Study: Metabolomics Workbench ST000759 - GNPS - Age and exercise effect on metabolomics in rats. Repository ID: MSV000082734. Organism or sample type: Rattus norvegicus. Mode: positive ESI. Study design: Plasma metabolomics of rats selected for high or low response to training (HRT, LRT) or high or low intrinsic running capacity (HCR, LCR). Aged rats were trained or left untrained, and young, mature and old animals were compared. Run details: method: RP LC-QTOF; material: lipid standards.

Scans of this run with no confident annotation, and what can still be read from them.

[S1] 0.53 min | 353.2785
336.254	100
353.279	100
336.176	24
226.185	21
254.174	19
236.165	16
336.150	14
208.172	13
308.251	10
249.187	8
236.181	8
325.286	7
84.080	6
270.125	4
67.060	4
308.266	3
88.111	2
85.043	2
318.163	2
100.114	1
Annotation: Ranked ion formulas (unconfirmed): C20H37N2O3+ 0.91. Top candidate: [M+H]+ of C20H36N2O3. Under C20H37N2O3+: fragments: 336.254 C20H34NO3+, 325.286 C19H37N2O2+, 254.174 C14H24NO3+, 249.187 C16H25O2+, 236.165 C14H22NO2+, 208.172 C13H22NO+, 84.080 C5H10N+. Losses from the precursor: NH3 to 336.254.

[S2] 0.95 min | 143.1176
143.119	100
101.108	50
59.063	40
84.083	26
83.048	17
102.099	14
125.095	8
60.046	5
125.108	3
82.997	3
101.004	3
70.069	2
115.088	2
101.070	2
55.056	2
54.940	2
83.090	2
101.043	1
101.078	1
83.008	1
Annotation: Ion formula probably C7H15N2O+. Another ion of the same compound would help confirm this.

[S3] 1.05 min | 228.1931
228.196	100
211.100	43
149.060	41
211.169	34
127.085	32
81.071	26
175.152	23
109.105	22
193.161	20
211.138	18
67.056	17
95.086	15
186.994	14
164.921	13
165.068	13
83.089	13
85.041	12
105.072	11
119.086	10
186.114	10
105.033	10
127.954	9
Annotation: Losses from the precursor: NH3 to 211.169.

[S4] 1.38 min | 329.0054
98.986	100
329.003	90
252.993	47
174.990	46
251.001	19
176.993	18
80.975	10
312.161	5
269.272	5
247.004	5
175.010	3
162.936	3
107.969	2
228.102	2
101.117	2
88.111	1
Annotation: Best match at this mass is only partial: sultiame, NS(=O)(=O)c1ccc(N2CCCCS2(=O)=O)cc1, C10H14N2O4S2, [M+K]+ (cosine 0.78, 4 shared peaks). Ranked ion formulas (unconfirmed): C9H12N2NaO6P2+ 0.11.

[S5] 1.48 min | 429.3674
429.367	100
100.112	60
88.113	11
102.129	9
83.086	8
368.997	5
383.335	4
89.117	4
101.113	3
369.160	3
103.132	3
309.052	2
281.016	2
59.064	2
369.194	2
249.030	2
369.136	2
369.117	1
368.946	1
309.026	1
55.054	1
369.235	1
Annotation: Ranked ion formulas (unconfirmed): C24H49N2O4+ 0.36. Fragments with one fitting formula: 102.129 C6H16N+, 100.112 C6H14N+, 88.113 C5H14N+, 83.086 C6H11+.

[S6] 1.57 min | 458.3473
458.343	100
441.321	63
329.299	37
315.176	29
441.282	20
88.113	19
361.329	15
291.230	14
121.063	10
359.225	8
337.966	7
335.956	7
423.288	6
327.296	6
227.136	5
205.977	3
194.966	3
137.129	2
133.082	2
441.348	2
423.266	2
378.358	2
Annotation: Ion formula C25H48NO6+; adduct and structure open. A better scan would help confirm this.

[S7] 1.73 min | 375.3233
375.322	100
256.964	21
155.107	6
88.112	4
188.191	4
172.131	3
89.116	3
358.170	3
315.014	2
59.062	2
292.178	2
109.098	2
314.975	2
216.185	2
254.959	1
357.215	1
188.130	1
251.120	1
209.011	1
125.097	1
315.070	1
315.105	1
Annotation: Fragments with one fitting formula: 88.112 C5H14N+, 59.062 C2H7N2+.

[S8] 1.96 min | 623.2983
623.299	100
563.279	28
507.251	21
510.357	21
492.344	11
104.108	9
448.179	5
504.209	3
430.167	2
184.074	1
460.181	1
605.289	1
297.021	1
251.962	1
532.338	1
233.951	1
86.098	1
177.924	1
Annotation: Losses from the precursor: C2H4O2 to 563.279. Fragments with one fitting formula: 104.108 C5H14NO+. Often a marker: 104.108 (choline); isomers are possible.
